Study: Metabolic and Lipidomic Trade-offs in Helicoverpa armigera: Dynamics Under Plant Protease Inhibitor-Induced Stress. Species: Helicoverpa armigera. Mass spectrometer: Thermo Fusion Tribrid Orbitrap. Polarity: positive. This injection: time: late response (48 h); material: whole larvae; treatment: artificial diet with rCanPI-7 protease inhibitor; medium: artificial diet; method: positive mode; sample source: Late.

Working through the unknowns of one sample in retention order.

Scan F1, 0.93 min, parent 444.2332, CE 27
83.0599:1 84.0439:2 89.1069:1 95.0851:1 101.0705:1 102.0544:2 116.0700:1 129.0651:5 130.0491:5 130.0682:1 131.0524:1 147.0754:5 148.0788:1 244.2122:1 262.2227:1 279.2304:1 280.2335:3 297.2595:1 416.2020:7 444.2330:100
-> Fragments with one fitting formula: 147.0754 C5H11N2O3+, 130.0491 C5H8NO3+, 129.0651 C5H9N2O2+, 116.0700 C5H10NO2+, 102.0544 C4H8NO2+, 101.0705 C4H9N2O+, 95.0851 C7H11+, 89.1069 C4H13N2+, 84.0439 C4H6NO+, 83.0599 C4H7N2+. Possible markers: 84.0439 (glutamate or glutamine fragment).

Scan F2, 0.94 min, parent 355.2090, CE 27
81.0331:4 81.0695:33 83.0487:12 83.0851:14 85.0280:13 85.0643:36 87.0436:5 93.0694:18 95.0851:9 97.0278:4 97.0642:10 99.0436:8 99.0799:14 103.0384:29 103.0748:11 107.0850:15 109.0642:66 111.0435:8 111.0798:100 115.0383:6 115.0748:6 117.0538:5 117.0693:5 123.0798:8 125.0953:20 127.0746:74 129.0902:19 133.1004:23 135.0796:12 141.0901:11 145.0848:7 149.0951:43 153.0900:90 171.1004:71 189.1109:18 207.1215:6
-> Fragments with one fitting formula: 133.1004 C10H13+, 115.0383 C5H7O3+, 107.0850 C8H11+, 103.0384 C4H7O3+, 95.0851 C7H11+, 93.0694 C7H9+, 85.0280 C4H5O2+, 83.0851 C6H11+, 81.0695 C6H9+.

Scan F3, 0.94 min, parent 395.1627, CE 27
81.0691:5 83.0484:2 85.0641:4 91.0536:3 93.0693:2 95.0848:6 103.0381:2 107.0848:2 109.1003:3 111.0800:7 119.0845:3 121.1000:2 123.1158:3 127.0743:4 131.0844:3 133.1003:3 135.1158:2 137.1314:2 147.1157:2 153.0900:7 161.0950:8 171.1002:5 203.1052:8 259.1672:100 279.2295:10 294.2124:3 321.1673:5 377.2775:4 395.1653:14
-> Tentative formulas, best first: C20H28O6P+ 0.14; C19H27N2O5S+ 0.12. Fragments with one fitting formula: 111.0800 C7H11O+, 95.0848 C7H11+.

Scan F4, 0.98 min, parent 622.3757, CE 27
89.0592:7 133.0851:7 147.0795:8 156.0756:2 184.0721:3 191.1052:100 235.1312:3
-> Tentative formulas, best first: C37H52NO7+ 0.15. Fragments with one fitting formula: 89.0592 C4H9O2+.

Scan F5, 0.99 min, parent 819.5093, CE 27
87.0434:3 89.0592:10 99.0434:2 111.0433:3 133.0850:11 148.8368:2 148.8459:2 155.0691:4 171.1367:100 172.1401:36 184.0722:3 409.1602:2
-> Best ion formula, uncertain: C38H76NO17+. What was isolated is the M+1 isotope of that ion. Confidence 0.71.

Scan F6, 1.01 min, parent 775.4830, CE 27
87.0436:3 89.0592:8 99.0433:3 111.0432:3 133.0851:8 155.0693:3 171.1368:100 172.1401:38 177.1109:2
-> Tentatively CCCCCCCC(=O)OCCOCCOCCOCCOCCOCCOCCOCCOCCOCCOCCOC(=O)CCCCC(=O)O (C36H68O16, [M+NH4]+). What was isolated is the M+1 isotope of that ion. Confidence 0.59.

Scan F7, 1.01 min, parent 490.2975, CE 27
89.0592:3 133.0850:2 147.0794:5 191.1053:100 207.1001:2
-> Tentative formulas, best first: C28H44NO4S+ 0.44; C22H45NNaO9+ 0.10.

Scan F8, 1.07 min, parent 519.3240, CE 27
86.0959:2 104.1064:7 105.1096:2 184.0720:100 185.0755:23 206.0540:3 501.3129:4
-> Best ion formula, uncertain: C26H49NO7P+. What was isolated is the M+1 isotope of that ion. Confidence 0.58.

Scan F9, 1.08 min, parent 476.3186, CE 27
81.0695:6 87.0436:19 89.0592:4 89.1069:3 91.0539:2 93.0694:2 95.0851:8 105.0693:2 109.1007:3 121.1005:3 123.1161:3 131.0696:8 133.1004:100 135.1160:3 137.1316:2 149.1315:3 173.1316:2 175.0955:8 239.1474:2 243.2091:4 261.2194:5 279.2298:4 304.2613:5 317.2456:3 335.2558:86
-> Fragments with one fitting formula: 133.1004 C10H13+, 95.0851 C7H11+, 87.0436 C4H7O2+, 81.0695 C6H9+. The spectrum may be mixed.

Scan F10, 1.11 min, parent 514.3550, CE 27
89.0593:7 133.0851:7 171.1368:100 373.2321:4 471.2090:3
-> Tentatively CCCCCCCC(=O)OCCOCCOCCOCCOCCOCCOCCOCCO (C24H48O10, [M+NH4]+). Likely class: Fatty Acyls. Confidence 0.69.
Structure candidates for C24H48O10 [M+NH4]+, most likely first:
- CCCCCCCC(=O)OCCOCCOCCOCCOCCOCCOCCOCCO, p=0.69
- other, p=0.31
Peak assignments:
- m/z 89.0593 C4H9O2+
- m/z 133.0851 C6H13O3+
- m/z 171.1368 C10H19O2+

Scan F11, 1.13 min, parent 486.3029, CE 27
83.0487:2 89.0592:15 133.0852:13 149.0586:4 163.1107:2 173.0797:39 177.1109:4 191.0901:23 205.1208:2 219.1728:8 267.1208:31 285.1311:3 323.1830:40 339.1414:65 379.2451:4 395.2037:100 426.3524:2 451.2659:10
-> Ion C25H44NO8+, likely [M+NH4]+ of C25H40O8; structure open. Confidence 0.77.
Peak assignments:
- m/z 89.0592 C4H9O2+
- m/z 133.0852 C6H13O3+
- m/z 149.0586 C9H9O2+
- m/z 173.0797 C8H13O4+
- m/z 191.0901 C8H15O5+
- m/z 219.1728 C15H23O+
- m/z 267.1208 C14H19O5+
- m/z 323.1830 C18H27O5+
- m/z 451.2659 C25H39O7+ (H2O + NH3 lost)

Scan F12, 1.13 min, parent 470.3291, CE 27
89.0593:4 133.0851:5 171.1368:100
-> Likely CCCCCCCC(=O)OCCOCCOCCOCCOCCOCCOCCO (C22H44O9, [M+NH4]+). Likely class: Fatty Acyls. Confidence 0.73.
Structure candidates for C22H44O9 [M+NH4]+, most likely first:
- CCCCCCCC(=O)OCCOCCOCCOCCOCCOCCOCCO, p=0.73
- other, p=0.27
Peak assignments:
- m/z 89.0593 C4H9O2+ (piece *CCOCCO)
- m/z 133.0851 C6H13O3+ (piece *CCOCCOCCO)
- m/z 171.1368 C10H19O2+ (piece *CCOC(=O)CCCCCCC)

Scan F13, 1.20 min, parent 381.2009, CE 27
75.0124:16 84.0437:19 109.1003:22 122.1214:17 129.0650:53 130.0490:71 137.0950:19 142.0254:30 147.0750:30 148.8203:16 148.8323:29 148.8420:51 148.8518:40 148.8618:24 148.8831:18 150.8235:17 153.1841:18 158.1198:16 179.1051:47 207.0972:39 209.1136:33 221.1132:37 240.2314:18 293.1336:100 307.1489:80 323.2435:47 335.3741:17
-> Fragments with one fitting formula: 147.0750 C5H11N2O3+, 130.0490 C5H8NO3+, 129.0650 C5H9N2O2+, 109.1003 C8H13+, 84.0437 C4H6NO+. Possible markers: 84.0437 (glutamate or glutamine fragment).

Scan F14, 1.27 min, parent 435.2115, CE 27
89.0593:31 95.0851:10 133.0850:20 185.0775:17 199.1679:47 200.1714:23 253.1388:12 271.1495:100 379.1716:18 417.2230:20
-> Best ion formula, uncertain: C22H36KO6+. This ion alone may not settle the call.

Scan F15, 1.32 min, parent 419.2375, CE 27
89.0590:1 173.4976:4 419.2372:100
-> Best ion formula, uncertain: C22H36NaO6+. This ion alone may not settle the call.
